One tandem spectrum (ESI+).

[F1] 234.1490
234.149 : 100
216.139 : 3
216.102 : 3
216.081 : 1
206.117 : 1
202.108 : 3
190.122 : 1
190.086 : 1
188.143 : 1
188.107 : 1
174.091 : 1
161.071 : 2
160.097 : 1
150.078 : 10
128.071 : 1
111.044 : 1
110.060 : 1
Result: Tentative composition C14H20NO2+. This scan alone may not settle the call. Observed at 169 s.

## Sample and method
Source given for the study: environmental samples
MS platform: Q Exactive
Material: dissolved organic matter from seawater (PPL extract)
Extract: solid phase extraction (PPL), methanol
Method: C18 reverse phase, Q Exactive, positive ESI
Project: Lab ETNP 2017 and 2018
MassIVE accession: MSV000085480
